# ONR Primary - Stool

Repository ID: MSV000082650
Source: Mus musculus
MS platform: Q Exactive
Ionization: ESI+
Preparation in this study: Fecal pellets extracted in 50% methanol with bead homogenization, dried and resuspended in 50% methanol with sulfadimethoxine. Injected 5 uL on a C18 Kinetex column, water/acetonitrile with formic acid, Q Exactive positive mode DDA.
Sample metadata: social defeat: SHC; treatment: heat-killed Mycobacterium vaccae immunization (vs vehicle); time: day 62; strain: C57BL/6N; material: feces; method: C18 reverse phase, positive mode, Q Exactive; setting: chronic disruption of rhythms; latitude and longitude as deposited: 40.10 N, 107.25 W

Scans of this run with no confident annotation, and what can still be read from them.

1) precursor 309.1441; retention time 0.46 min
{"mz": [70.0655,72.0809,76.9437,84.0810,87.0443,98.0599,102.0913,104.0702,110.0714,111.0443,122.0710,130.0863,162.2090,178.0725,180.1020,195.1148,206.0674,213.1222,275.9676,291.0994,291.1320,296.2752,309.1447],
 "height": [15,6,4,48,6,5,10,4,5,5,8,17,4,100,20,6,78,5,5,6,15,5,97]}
Ion formula probably C15H21N2O5+. The call may need more than this one scan.

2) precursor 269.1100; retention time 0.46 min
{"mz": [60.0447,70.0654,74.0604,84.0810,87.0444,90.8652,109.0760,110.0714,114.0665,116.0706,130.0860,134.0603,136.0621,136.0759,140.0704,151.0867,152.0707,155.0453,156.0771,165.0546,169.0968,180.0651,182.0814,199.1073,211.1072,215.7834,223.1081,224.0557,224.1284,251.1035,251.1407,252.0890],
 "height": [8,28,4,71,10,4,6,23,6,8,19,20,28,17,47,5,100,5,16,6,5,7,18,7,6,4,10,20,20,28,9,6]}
Small ions: 140.0704 C7H10NO2+, 136.0621 C5H6N5+, 130.0860 C6H12NO2+, 116.0706 C5H10NO2+, 109.0760 C6H9N2+, 87.0444 C4H7O2+, 84.0810 C5H10N+, 70.0654 C4H8N+, 60.0447 C2H6NO+.

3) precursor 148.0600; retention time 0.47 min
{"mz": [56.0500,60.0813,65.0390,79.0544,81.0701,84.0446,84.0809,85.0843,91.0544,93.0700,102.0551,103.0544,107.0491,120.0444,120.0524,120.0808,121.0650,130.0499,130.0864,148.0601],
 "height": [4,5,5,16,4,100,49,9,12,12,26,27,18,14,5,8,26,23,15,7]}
glutamic acid, NC(CCC(=O)O)C(=O)O; C5H9NO4, [M+H]+. No standard was run.

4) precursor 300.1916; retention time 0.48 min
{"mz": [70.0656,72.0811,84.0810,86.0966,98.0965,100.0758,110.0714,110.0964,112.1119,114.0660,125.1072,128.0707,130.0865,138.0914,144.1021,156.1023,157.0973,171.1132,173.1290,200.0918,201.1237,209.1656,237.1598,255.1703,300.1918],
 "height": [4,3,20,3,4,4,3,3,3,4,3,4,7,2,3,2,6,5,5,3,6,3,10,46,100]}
Ion formula probably C14H26N3O4+. This scan alone may not settle the call. (p = 0.72).
Annotated peaks: 300.1918 C14H26N3O4+ (precursor); 255.1703 C13H23N2O3+ (loss of CH3NO); 237.1598 C13H21N2O2+ (loss of CH5NO2); 209.1656 C12H21N2O+ (loss of C2H5NO3); 201.1237 C9H17N2O3+ (loss of C5H9NO); 200.0918 C9H14NO4+; 173.1290 C8H17N2O2+; 171.1132 C8H15N2O2+; 157.0973 C7H13N2O2+; 156.1023 C8H14NO2+; 144.1021 C7H14NO2+; 138.0914 C8H12NO+; 130.0865 C6H12NO2+; 128.0707 C6H10NO2+; 125.1072 C7H13N2+; 114.0660 C4H8N3O+; 112.1119 C7H14N+; 110.0964 C7H12N+; 110.0714 C5H8N3+; 100.0758 C5H10NO+; 98.0965 C6H12N+; 86.0966 C5H12N+; 84.0810 C5H10N+; 72.0811 C4H10N+; 70.0656 C4H8N+

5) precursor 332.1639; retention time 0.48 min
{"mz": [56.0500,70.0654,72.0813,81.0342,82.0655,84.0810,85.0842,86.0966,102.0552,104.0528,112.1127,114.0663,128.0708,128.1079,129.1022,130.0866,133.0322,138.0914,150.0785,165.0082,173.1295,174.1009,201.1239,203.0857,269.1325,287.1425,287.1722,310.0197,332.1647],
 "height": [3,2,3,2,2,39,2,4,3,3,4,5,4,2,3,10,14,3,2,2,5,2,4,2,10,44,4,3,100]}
Ion formula probably C14H26N3O4S+. (p = 0.55).
Annotated peaks: 332.1647 C14H26N3O4S+ (precursor); 287.1425 C13H23N2O3S+ (loss of CH3NO); 269.1325 C13H21N2O2S+ (loss of CH5NO2); 203.0857 C8H15N2O2S+; 201.1239 C9H17N2O3+; 173.1295 C8H17N2O2+; 138.0914 C8H12NO+; 133.0322 C5H9O2S+; 130.0866 C6H12NO2+; 129.1022 C6H13N2O+; 128.1079 C7H14NO+; 128.0708 C6H10NO2+; 114.0663 C4H8N3O+; 112.1127 C7H14N+; 104.0528 C4H10NS+; 102.0552 C4H8NO2+; 86.0966 C5H12N+; 84.0810 C5H10N+; 82.0655 C5H8N+; 81.0342 C5H5O+; 72.0813 C4H10N+; 70.0654 C4H8N+; 56.0500 C3H6N+

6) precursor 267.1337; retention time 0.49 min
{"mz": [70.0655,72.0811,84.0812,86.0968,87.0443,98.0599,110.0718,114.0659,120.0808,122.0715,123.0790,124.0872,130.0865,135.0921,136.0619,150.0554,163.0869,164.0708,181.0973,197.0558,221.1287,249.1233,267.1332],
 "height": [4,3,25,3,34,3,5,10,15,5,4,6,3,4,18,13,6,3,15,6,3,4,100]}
Ion formula probably C13H19N2O4+. This scan alone may not settle the call. (p = 0.82).
Annotated peaks: 267.1332 C13H19N2O4+ (precursor); 249.1233 C13H17N2O3+ (loss of H2O); 221.1287 C12H17N2O2+ (loss of CH2O2); 197.0558 C8H9N2O4+ (loss of C5H10); 181.0973 C9H13N2O2+ (loss of C4H6O2); 164.0708 C9H10NO2+; 163.0869 C9H11N2O+; 150.0554 C8H8NO2+; 135.0921 C8H11N2+; 130.0865 C6H12NO2+; 120.0808 C8H10N+; 98.0599 C5H8NO+; 87.0443 C4H7O2+; 86.0968 C5H12N+; 84.0812 C5H10N+; 72.0811 C4H10N+; 70.0655 C4H8N+

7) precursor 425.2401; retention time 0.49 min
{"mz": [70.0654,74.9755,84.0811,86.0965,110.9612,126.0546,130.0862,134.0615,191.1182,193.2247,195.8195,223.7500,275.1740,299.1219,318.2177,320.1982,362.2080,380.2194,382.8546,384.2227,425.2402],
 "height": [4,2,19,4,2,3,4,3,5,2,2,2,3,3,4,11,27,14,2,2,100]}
C20H33N4O6+; most likely C20H32N4O6 as [M+H]+. No structure assigned. Class: Carboxylic acids and derivatives. (p = 0.70).
Annotated peaks: 425.2402 C20H33N4O6+ (precursor); 380.2194 C19H30N3O5+ (loss of CH3NO); 362.2080 C19H28N3O4+ (loss of CH5NO2); 320.1982 C17H26N3O3+; 318.2177 C18H28N3O2+; 191.1182 C11H15N2O+; 130.0862 C6H12NO2+; 126.0546 C6H8NO2+; 86.0965 C5H12N+; 84.0811 C5H10N+; 70.0654 C4H8N+

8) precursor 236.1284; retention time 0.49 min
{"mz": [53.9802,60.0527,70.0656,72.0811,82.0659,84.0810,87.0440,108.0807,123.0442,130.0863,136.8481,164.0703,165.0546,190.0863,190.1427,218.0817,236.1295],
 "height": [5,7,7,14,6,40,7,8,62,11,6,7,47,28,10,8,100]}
C13H18NO3+; most likely C13H17NO3 as [M+H]+. No structure assigned. (p = 0.74).
Possible structures for C13H17NO3 [M+H]+ (probability): 3-(3,4-dihydroxyphenyl)-1-pyrrolidin-1-ylpropan-1-one, O=C(CCc1ccc(O)c(O)c1)N1CCCC1: 12%; 3-(4-hydroxyphenyl)-2-pyrrolidin-1-ylpropanoic acid, O=C(O)C(Cc1ccc(O)cc1)N1CCCC1: 4%; not listed: 84%
Annotated peaks: 236.1295 C13H18NO3+ (precursor); 190.0863 C11H12NO2+ (loss of C2H6O); 165.0546 C9H9O3+ (loss of C4H9N); 164.0703 C9H10NO2+ (loss of C4H8O); 130.0863 C6H12NO2+; 123.0442 C7H7O2+; 108.0807 C7H10N+; 87.0440 C4H7O2+; 84.0810 C5H10N+; 82.0659 C5H8N+; 72.0811 C4H10N+; 70.0656 C4H8N+

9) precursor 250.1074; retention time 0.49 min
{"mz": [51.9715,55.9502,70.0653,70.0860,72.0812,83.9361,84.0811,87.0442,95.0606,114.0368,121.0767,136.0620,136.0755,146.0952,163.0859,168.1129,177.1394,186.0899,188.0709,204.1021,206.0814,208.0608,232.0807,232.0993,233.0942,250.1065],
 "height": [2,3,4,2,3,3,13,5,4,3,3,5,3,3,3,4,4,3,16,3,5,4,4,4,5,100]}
C13H16NO4+; most likely C13H15NO4 as [M+H]+. No structure assigned. (p = 0.76).
Annotated peaks: 250.1065 C13H16NO4+ (precursor); 208.0608 C10H10NO4+ (loss of C3H6); 206.0814 C11H12NO3+ (loss of C2H4O); 204.1021 C12H14NO2+ (loss of CH2O2); 188.0709 C11H10NO2+ (loss of C2H6O2); 136.0755 C8H10NO+; 87.0442 C4H7O2+; 84.0811 C5H10N+; 72.0812 C4H10N+; 70.0653 C4H8N+

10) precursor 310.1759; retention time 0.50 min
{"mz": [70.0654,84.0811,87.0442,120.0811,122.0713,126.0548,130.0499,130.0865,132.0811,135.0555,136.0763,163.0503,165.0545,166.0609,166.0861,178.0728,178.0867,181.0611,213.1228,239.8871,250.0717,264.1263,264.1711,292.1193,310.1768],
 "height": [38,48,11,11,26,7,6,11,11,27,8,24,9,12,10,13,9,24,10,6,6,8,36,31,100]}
C15H24N3O4+; most likely C15H23N3O4 as [M+H]+. No structure assigned. (p = 0.70).
Possible structures for C15H23N3O4 [M+H]+ (probability): Pro-Pro-Pro, O=C(O)C1CCCN1C(=O)C1CCCN1C(=O)C1CCCN1: 31%; tyrosyllysine, NCCCCC(NC(=O)C(N)Cc1ccc(O)cc1)C(=O)O: 4%; H-Lys-Tyr-OH, NCCCCC(N)C(=O)NC(Cc1ccc(O)cc1)C(=O)O: 3%; not listed: 62%
Annotated peaks: 310.1768 C15H24N3O4+ (precursor); 264.1711 C14H22N3O2+ (loss of CH2O2); 213.1228 C10H17N2O3+ (loss of C5H7NO); 181.0611 C8H9N2O3+; 178.0867 C10H12NO2+; 166.0861 C9H12NO2+; 166.0609 C7H8N3O2+; 165.0545 C9H9O3+; 163.0503 C8H7N2O2+; 136.0763 C8H10NO+; 135.0555 C7H7N2O+; 132.0811 C9H10N+; 130.0865 C6H12NO2+; 130.0499 C5H8NO3+; 126.0548 C6H8NO2+; 122.0713 C6H8N3+; 120.0811 C8H10N+; 87.0442 C4H7O2+; 84.0811 C5H10N+; 70.0654 C4H8N+

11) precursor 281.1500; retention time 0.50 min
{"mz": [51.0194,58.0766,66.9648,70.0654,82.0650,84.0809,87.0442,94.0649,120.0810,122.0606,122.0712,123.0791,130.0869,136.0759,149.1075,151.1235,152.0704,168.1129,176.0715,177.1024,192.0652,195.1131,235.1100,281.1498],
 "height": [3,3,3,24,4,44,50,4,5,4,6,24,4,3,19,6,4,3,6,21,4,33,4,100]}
Ion formula C14H21N2O4+; adduct and structure open. This scan alone may not settle the call. (p = 0.92).
Possible structures (probability): C[N+](C)(C)CC(=O)NC(Cc1ccc(O)cc1)C(=O)O as [M]+: 30%; Val-Tyr, CC(C)C(N)C(=O)NC(Cc1ccc(O)cc1)C(=O)O as [M+H]+: 8%; not listed: 62%
Annotated peaks: 281.1498 C14H21N2O4+ (precursor); 195.1131 C10H15N2O2+ (loss of C4H6O2); 192.0652 C10H10NO3+ (loss of C4H11NO); 177.1024 C10H13N2O+; 176.0715 C10H10NO2+; 152.0704 C8H10NO2+; 151.1235 C9H15N2+; 149.1075 C9H13N2+; 136.0759 C8H10NO+; 130.0869 C6H12NO2+; 122.0606 C7H8NO+; 120.0810 C8H10N+; 94.0649 C6H8N+; 87.0442 C4H7O2+; 84.0809 C5H10N+; 82.0650 C5H8N+; 70.0654 C4H8N+

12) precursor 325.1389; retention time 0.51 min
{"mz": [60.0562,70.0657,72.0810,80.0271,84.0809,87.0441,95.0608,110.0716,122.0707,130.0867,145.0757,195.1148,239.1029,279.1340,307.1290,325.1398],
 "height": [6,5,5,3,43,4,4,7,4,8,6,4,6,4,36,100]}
Ion formula probably C15H21N2O6+. This scan alone may not settle the call. (p = 0.77).
Annotated peaks: 325.1398 C15H21N2O6+ (precursor); 307.1290 C15H19N2O5+ (loss of H2O); 279.1340 C14H19N2O4+ (loss of CH2O2); 239.1029 C11H15N2O4+ (loss of C4H6O2); 145.0757 C9H9N2+; 130.0867 C6H12NO2+; 95.0608 C5H7N2+; 87.0441 C4H7O2+; 84.0809 C5H10N+; 72.0810 C4H10N+; 70.0657 C4H8N+

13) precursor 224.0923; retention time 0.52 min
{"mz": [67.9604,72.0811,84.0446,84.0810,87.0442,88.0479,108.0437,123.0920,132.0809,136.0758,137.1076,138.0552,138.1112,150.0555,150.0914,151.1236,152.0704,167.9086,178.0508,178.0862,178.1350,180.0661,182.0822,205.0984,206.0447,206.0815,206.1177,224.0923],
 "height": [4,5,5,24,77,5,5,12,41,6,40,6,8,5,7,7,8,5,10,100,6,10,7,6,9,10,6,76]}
Ion formula probably C11H14NO4+. (p = 0.59).
Annotated peaks: 224.0923 C11H14NO4+ (precursor); 206.0815 C11H12NO3+ (loss of H2O); 182.0822 C9H12NO3+ (loss of C2H2O); 180.0661 C9H10NO3+ (loss of C2H4O); 178.0862 C10H12NO2+ (loss of CH2O2); 178.0508 C9H8NO3+ (loss of C2H6O); 152.0704 C8H10NO2+ (loss of C3H4O2); 150.0914 C9H12NO+ (loss of C2H2O3); 150.0555 C8H8NO2+ (loss of C3H6O2); 138.0552 C7H8NO2+ (loss of C4H6O2); 136.0758 C8H10NO+ (loss of C3H4O3); 132.0809 C9H10N+ (loss of C2H4O4); 108.0437 C6H6NO+; 87.0442 C4H7O2+; 84.0810 C5H10N+; 84.0446 C4H6NO+; 72.0811 C4H10N+

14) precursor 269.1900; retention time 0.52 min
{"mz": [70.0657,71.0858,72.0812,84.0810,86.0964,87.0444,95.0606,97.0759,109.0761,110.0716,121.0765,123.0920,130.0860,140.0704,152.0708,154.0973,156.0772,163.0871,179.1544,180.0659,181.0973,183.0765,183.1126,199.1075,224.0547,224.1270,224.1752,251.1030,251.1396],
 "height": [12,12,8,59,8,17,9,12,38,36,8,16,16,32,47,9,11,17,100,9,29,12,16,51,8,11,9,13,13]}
Small ions: 71.0858 C5H11+.

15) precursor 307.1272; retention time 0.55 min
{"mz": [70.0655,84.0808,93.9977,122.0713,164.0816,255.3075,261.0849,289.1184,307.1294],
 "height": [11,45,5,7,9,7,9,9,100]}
Mass differences fit C2H6O to 261.0849. Small ions: 122.0713 C6H8N3+, 84.0808 C5H10N+, 70.0655 C4H8N+.
